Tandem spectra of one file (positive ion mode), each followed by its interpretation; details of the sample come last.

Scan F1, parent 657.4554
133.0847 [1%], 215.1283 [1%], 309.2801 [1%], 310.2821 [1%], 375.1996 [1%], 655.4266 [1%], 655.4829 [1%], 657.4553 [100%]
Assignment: Best ion formula, uncertain: C34H66NaO10+. This scan alone may not settle the call. tR 450 s.

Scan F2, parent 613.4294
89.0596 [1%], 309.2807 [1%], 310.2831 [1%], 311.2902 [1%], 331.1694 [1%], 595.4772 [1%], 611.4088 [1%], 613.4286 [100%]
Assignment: Ion formula C32H62NaO9+; adduct and structure open. This scan alone may not settle the call. tR 451 s.

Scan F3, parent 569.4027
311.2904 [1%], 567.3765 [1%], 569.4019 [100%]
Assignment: Best ion formula, uncertain: C30H58NaO8+. This scan alone may not settle the call. tR 452 s.

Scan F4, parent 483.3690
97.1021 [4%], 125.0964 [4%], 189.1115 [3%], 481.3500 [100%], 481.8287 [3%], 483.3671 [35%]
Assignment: Best ion formula, uncertain: C28H51O6+. This scan alone may not settle the call. tR 457 s.

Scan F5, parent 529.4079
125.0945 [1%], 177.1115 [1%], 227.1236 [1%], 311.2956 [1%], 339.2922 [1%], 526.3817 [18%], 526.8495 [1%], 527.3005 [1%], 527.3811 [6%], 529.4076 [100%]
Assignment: Best ion formula, uncertain: C28H58NaO7+. This ion alone may not settle the call. tR 458 s.

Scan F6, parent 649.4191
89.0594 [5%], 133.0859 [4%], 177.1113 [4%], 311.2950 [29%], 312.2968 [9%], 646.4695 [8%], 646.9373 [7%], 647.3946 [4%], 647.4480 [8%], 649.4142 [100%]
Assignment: Low-mass fragments fit 133.0859 C6H13O3+, 89.0594 C4H9O2+. Possible markers: 89.0594 (polyethylene glycol unit). No formula scored well. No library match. tR 458 s.

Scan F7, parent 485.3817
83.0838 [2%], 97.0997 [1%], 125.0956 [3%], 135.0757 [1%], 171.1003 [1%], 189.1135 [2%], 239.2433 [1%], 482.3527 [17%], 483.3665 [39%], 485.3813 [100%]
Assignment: Best ion formula, uncertain: C26H54NaO6+. This scan alone may not settle the call. tR 458 s.

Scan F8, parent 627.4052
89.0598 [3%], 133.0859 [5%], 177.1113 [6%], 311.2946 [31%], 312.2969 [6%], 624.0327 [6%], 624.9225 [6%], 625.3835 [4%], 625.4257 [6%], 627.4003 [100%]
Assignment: Low-mass fragments fit 133.0859 C6H13O3+, 89.0598 C4H9O2+. Possible markers: 133.0859 (polyethylene glycol unit). No formula scored well. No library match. tR 459 s.

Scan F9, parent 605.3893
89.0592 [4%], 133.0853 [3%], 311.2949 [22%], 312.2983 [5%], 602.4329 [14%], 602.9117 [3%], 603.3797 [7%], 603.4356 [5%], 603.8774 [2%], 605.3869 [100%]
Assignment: Low-mass fragments fit 133.0853 C6H13O3+, 89.0592 C4H9O2+. Possible markers: 89.0592 (polyethylene glycol unit). No formula scored well. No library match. tR 461 s.

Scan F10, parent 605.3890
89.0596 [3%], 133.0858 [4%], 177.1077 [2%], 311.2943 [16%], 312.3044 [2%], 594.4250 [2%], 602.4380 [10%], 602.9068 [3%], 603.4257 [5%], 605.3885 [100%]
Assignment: Low-mass fragments fit 133.0858 C6H13O3+, 89.0596 C4H9O2+. Possible markers: 133.0858 (polyethylene glycol unit), 89.0596 (polyethylene glycol unit). No formula scored well. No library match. tR 462 s.

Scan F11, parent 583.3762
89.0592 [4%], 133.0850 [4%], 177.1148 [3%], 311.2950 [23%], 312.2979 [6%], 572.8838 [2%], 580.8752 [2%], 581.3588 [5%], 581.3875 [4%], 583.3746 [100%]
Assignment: Low-mass fragments fit 89.0592 C4H9O2+. Possible markers: 89.0592 (polyethylene glycol unit). No formula scored well. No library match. tR 463 s.

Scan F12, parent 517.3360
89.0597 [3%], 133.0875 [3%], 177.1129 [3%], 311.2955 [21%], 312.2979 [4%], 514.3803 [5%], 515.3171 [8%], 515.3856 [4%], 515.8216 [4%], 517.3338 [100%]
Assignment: Best ion formula, uncertain: C27H49O9+. This scan alone may not settle the call. tR 465 s.

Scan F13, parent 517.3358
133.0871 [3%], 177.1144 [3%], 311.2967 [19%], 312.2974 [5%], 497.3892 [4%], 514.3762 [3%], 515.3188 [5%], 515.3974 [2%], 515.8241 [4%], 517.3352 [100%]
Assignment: Best ion formula, uncertain: C27H49O9+. This scan alone may not settle the call. tR 466 s.

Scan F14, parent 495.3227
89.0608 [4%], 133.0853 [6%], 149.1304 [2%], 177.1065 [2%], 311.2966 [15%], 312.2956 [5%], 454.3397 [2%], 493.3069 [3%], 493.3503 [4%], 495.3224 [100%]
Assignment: No formula scored well. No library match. tR 468 s.

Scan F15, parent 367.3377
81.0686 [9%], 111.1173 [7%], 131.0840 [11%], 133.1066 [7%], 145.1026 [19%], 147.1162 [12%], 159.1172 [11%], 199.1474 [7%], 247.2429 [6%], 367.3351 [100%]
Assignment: Low-mass fragments fit 147.1162 C11H15+. No formula scored well. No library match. tR 468 s.
